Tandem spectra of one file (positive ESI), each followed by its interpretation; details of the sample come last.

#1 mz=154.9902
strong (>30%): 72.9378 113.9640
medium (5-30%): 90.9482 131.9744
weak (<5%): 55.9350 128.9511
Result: Reads as inorganic or metal-containing ion. (p = 0.80). RT 6.0 min.

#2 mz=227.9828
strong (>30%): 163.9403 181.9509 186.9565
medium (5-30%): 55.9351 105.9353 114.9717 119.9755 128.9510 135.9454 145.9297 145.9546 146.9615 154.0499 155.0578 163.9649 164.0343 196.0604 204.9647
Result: Reads as inorganic or metal-containing ion. (p = 0.80). RT 6.0 min.

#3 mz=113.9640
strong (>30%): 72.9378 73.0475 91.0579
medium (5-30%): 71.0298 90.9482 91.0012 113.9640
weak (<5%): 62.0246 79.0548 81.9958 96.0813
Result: Likely iron adduct ion: FeC2H4NO+. This scan alone may not settle the call. (p = 0.95). RT 6.0 min.

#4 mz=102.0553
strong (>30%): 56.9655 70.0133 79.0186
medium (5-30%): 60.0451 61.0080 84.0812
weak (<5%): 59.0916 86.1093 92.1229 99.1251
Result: Likely formula C4H7NO2 ([M+H]+, ion C4H8NO2+). Much of the strong signal is not assigned to this ion. RT 6.0 min.

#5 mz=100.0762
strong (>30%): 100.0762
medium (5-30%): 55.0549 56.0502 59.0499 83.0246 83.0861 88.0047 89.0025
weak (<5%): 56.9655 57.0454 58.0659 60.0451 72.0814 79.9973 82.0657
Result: Best ion formula, uncertain: C5H10NO+. Possibly formed in the source. RT 5.9 min.

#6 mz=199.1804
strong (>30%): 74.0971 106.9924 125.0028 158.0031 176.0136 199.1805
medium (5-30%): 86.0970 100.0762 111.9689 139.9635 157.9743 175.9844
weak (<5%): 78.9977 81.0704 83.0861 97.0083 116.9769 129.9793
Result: Likely formula C11H22N2O ([M+H]+, ion C11H23N2O+). Much of the strong signal is not assigned to this ion. RT 6.1 min.

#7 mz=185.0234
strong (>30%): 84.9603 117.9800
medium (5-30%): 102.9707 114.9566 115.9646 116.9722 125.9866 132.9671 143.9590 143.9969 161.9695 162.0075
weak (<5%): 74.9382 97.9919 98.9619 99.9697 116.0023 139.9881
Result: Reads as inorganic or metal-containing ion. (p = 0.80). RT 5.9 min.

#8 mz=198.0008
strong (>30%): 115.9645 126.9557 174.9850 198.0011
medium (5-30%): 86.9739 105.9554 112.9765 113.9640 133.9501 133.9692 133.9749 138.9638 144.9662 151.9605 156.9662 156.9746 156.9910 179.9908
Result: Reads as inorganic or metal-containing ion. (p = 0.80). RT 6.0 min.

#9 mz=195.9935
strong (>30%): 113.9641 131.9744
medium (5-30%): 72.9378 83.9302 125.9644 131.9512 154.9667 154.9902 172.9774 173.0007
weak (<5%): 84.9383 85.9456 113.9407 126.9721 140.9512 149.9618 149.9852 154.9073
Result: Reads as inorganic or metal-containing ion. (p = 0.80). RT 6.0 min.

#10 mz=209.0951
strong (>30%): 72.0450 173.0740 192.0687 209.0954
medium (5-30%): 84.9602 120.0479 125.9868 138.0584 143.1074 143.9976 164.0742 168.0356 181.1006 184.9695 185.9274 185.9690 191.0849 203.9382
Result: Precursor loses NH3 to 192.0687, H2O to 191.0849, 2 H2O to 173.0740. Tentative formulas, best first: C7H17N2O3S+ (34% of fragment height). Top candidate: [M+H]+ of C7H16N2O3S. Under C7H17N2O3S+: peaks explained: 192.0687 C7H14NO3S+, 191.0849 C7H15N2O2S+, 181.1006 C6H17N2O2S+, 173.0740 C7H13N2OS+, 164.0742 C6H14NO2S+, 138.0584 C4H12NO2S+, 120.0479 C4H10NOS+, 72.0450 C3H6NO+. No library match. RT 5.9 min.

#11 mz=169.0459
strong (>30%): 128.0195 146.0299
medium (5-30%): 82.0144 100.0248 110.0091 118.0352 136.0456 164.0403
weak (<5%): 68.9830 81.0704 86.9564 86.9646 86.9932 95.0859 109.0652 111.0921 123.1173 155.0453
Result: Likely magnesium adduct ion: MgC5H9N2O3+. This scan alone may not settle the call. (p = 0.91). RT 6.0 min.

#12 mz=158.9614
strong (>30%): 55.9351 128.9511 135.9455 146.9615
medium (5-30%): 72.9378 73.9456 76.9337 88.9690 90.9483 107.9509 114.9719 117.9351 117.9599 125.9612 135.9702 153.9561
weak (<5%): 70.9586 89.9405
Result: Reads as inorganic or metal-containing ion. (p = 0.80). RT 6.0 min.

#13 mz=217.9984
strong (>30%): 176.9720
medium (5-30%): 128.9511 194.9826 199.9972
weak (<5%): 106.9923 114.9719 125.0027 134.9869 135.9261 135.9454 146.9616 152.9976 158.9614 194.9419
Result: Reads as inorganic or metal-containing ion. (p = 0.80). RT 6.0 min.

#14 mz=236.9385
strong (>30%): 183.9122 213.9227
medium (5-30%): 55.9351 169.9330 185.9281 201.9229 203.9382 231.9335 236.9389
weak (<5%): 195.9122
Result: Reads as inorganic or metal-containing ion. (p = 0.80). RT 6.1 min.

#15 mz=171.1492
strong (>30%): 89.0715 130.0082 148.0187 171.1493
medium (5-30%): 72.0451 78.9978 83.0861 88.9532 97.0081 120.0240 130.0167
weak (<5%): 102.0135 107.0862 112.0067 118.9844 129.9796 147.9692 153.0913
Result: [M+H]+ of C9H18N2O; best candidate, uncertain: 3-Cyclohexyl-1,1-dimethylurea, CN(C)C(=O)NC1CCCCC1. RT 6.0 min.

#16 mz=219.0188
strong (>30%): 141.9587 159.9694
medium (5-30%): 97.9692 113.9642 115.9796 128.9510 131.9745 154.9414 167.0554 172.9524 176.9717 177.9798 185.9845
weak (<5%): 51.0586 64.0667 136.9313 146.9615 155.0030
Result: Reads as inorganic or metal-containing ion. (p = 0.80). RT 6.1 min.

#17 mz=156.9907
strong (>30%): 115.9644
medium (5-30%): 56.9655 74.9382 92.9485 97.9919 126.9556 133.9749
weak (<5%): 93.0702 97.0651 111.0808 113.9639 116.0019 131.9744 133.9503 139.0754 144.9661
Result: Reads as inorganic or metal-containing ion. (p = 0.80). RT 5.9 min.

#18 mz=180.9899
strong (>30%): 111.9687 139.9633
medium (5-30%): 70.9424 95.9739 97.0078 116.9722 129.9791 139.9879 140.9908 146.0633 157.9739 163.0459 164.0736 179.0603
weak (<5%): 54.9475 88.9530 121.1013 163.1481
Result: Reads as inorganic or metal-containing ion. (p = 0.80). RT 5.9 min.

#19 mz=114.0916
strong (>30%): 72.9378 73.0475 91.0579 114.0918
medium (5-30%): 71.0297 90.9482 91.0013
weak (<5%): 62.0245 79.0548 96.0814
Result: Best ion formula, uncertain: C6H12NO+. This spectrum alone may not be enough to confirm it. Much of the strong signal is not assigned to this ion. RT 6.0 min.

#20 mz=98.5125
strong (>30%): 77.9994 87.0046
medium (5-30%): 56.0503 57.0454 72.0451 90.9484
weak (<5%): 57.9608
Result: No confident formula. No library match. RT 6.0 min.

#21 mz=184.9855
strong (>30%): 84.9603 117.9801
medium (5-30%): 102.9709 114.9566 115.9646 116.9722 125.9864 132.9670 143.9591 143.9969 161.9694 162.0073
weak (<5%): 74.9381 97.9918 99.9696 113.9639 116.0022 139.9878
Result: Reads as inorganic or metal-containing ion. (p = 0.80). RT 6.0 min.

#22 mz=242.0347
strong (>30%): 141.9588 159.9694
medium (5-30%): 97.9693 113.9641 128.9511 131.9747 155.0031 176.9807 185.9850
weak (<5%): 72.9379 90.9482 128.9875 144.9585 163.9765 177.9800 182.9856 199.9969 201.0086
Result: Reads as inorganic or metal-containing ion. (p = 0.80). RT 6.1 min.

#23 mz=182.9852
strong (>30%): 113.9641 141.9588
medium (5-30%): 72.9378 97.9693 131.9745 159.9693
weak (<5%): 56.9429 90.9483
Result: Reads as inorganic or metal-containing ion. (p = 0.80). RT 6.0 min.

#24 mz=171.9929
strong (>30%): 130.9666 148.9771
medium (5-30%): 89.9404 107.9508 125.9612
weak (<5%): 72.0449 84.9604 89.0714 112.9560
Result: Reads as inorganic or metal-containing ion. (p = 0.80). RT 6.0 min.

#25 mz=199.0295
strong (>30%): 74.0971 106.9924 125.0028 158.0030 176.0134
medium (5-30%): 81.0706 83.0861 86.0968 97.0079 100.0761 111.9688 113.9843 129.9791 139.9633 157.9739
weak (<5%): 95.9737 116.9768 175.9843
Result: No confident formula. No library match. RT 6.0 min.

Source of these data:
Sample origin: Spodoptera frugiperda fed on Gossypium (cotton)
Instrument: Q Exactive
Preparation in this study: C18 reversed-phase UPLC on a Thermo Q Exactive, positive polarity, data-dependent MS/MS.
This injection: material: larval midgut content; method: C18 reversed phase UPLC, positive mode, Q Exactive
Dataset: Massive Cotton pos gutcontent faeces
